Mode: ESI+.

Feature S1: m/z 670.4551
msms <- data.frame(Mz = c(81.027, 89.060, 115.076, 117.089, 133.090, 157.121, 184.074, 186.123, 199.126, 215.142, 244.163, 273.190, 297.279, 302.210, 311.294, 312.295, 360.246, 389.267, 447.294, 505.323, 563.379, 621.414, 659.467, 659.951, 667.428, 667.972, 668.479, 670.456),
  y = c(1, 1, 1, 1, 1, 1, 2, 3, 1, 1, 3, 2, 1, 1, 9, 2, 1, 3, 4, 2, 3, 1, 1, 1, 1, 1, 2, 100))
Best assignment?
By mass alone: 115.076 C6H11O2+, 89.060 C4H9O2+. Formula: undetermined. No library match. RT 457 s.

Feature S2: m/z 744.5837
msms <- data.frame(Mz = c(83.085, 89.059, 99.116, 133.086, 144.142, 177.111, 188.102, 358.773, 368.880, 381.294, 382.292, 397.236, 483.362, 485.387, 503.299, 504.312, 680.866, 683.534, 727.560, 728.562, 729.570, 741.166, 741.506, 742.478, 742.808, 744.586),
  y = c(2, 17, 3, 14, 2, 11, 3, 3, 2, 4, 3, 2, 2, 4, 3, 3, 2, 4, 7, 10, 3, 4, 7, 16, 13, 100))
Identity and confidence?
Fragments: 727.560 C38H79O12+, 89.059 C4H9O2+. C38H82NO12+; most likely C38H78O12 as [M+NH4]+. No structure assigned. RT 458 s.

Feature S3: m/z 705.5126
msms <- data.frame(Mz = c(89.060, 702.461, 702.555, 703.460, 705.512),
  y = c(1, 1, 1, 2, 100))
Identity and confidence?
Tentative composition C36H74NaO11+. This ion alone may not settle the call. RT 459 s.

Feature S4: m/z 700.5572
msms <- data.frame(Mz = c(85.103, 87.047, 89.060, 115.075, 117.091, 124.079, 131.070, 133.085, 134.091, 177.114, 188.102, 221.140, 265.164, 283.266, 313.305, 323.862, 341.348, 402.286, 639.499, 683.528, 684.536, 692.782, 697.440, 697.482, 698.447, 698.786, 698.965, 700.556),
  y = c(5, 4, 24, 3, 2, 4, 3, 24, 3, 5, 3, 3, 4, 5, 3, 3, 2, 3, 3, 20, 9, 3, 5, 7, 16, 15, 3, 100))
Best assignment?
Losses from the precursor: NH3 to 683.528. Fragments: 683.528 C36H75O11+, 265.164 C12H25O6+, 89.060 C4H9O2+. C36H78NO11+; most likely C36H74O11 as [M+NH4]+. No structure assigned. RT 460 s.

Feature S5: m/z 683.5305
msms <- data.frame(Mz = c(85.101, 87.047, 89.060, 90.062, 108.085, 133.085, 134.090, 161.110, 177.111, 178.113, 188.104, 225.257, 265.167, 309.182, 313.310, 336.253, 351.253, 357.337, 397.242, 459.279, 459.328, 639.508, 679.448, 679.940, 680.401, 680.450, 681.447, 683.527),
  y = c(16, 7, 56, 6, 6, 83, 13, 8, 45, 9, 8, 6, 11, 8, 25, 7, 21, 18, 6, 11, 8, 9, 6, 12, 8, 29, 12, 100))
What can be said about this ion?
Tentative composition C36H75O11+. This scan alone may not settle the call. RT 460 s.
Candidates for C36H74O11 [M+H]+, with the chance of each: CCCCCCCCCCCCCCCCOCCOCCOCCOCCOCCOCCOCCOCCOCCOCCO 0.24 | not listed 0.76

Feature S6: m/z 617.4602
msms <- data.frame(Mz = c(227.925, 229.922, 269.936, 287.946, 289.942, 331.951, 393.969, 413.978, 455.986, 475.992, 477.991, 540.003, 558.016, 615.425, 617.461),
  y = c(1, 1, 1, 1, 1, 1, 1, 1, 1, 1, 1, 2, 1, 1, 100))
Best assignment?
The ion is C32H66NaO9+. This ion alone may not settle the call. RT 461 s.

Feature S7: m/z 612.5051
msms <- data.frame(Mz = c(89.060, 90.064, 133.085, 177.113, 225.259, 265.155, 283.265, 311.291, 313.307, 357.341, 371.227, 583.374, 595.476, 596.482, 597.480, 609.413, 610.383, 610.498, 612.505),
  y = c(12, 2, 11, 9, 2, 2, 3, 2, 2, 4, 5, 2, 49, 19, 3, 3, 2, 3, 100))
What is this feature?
Losses from the precursor: NH3 to 595.476. Tentatively CCCCCCCCCCCCCCCCOCCOCCOCCOCCOCCOCCOCCOCCO or a related isomer (C32H66O9, [M+NH4]+). This scan alone may not settle the call. RT 462 s.
Candidates for C32H66O9 [M+NH4]+, with the chance of each: CCCCCCCCCCCCCCCCOCCOCCOCCOCCOCCOCCOCCOCCO 0.62 | not listed 0.38

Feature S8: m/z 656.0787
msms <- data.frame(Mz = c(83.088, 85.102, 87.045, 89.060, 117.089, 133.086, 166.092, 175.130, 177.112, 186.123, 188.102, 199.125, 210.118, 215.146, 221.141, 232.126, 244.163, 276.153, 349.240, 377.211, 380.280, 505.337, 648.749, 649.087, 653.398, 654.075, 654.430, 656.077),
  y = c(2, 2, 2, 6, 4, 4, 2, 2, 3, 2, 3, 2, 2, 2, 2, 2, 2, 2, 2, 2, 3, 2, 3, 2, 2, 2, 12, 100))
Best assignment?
By mass alone: 89.060 C4H9O2+, 87.045 C4H7O2+, 85.102 C6H13+. Possible markers: 89.060 (polyethylene glycol unit). Formula: undetermined. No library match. RT 463 s.

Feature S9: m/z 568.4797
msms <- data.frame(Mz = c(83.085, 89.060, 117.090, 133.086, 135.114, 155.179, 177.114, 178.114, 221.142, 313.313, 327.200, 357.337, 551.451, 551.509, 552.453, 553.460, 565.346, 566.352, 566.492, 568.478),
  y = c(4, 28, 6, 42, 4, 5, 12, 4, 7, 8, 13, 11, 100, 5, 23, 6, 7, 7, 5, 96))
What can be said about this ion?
Losses from the precursor: NH3 to 551.451. Fragment formulas: 551.451 C30H63O8+, 327.200 C14H31O8+, 117.090 C6H13O2+. Tentatively CCCCCCCCCCCCCCCCOCCOCCOCCOCCOCCOCCOCCO or a related isomer (C30H62O8, [M+NH4]+). Likely class: Organooxygen compounds. RT 463 s.
Candidates for C30H62O8 [M+NH4]+, with the chance of each: CCCCCCCCCCCCCCCCOCCOCCOCCOCCOCCOCCOCCO 0.64 | not listed 0.36

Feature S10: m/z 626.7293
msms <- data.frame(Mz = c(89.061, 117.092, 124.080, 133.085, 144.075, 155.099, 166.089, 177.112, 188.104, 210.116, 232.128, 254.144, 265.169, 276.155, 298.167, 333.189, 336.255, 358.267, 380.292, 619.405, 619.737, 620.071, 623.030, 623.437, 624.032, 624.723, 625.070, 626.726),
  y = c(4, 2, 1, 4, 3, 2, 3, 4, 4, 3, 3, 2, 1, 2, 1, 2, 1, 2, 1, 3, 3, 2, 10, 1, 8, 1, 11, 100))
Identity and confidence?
By mass alone: 117.092 C6H13O2+, 89.061 C4H9O2+. Possible markers: 89.061 (polyethylene glycol unit). Formula: undetermined. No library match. RT 465 s.

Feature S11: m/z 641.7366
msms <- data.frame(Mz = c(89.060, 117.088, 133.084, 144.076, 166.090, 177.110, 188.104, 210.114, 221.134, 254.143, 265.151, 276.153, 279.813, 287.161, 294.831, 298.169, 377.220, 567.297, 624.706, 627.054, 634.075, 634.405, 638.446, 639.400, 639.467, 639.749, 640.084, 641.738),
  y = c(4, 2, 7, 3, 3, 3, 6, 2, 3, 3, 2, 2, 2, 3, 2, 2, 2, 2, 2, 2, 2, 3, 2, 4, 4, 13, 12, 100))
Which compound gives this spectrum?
By mass alone: 144.076 C5H10N3O2+, 89.060 C4H9O2+. Possible markers: 89.060 (polyethylene glycol unit). Formula: undetermined. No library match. RT 465 s.

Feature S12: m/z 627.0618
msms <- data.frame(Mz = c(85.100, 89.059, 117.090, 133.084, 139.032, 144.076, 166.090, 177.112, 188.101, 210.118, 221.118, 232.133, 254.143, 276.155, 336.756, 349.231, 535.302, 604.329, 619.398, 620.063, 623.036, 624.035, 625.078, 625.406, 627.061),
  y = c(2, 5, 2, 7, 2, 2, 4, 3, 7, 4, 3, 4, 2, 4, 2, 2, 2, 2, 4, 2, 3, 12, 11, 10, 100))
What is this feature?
By mass alone: 144.076 C5H10N3O2+, 89.059 C4H9O2+, 85.100 C6H13+. Possible markers: 89.059 (polyethylene glycol unit). Formula: undetermined. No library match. RT 466 s.

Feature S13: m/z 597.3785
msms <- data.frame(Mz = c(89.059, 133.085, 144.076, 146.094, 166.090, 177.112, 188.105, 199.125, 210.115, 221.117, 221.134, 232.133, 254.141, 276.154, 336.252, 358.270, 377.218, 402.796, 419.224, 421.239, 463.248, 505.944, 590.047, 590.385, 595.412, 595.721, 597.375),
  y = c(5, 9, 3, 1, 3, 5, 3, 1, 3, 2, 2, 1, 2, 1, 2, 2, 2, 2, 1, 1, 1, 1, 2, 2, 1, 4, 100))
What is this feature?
By mass alone: 144.076 C5H10N3O2+, 89.059 C4H9O2+. Possible markers: 89.059 (polyethylene glycol unit). Formula: undetermined. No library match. RT 467 s.

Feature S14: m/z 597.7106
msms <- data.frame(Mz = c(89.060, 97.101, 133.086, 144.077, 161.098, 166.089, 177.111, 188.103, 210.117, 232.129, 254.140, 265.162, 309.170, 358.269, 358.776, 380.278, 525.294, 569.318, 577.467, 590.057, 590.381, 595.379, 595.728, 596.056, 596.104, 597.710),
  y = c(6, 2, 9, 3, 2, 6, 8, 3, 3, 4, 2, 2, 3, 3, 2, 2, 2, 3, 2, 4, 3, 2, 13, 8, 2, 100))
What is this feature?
By mass alone: 97.101 C7H13+, 89.060 C4H9O2+. Possible markers: 89.060 (polyethylene glycol unit). Formula: undetermined. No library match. RT 468 s.

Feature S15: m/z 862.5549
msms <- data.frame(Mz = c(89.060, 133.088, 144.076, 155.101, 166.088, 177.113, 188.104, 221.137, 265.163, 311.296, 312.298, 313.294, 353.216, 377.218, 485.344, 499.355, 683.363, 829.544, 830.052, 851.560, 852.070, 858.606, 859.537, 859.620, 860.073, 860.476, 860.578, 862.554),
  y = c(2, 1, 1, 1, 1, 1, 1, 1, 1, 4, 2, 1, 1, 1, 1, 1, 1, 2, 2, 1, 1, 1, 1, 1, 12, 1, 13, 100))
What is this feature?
By mass alone: 144.076 C5H10N3O2+, 89.060 C4H9O2+. Formula: undetermined. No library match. RT 468 s.

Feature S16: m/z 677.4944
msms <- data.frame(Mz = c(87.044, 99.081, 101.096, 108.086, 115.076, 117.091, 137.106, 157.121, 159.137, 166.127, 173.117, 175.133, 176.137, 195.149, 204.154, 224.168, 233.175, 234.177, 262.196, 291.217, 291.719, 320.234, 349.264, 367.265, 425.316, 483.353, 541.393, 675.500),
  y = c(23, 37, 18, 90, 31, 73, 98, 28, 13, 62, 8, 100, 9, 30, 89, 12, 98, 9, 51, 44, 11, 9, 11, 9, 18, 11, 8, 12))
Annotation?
By mass alone: 99.081 C6H11O+, 87.044 C4H7O2+. Formula: undetermined. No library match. RT 469 s.

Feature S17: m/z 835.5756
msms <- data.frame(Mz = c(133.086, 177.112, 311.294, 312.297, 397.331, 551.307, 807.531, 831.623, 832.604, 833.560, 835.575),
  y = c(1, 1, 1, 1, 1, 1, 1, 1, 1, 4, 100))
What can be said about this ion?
Tentative composition C42H84NaO14+. This ion alone may not settle the call. RT 470 s.

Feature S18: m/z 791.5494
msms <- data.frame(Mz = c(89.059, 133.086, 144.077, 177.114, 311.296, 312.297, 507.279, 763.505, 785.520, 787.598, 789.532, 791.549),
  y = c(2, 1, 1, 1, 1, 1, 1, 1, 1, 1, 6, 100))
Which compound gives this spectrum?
Assigned ions: 507.279 C22H44NaO11+, 311.296 C20H39O2+, 89.059 C4H9O2+. Tentative composition C40H80NaO13+. RT 471 s.

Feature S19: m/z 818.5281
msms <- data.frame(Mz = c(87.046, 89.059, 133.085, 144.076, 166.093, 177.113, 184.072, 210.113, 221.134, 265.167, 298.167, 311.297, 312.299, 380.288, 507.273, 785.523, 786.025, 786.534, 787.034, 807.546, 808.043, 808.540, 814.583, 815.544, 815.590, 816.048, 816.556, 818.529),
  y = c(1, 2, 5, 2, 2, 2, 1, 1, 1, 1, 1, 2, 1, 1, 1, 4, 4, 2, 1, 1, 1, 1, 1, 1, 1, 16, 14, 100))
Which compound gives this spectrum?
Tentative composition C46H77NO9P+. This scan alone may not settle the call. RT 471 s.
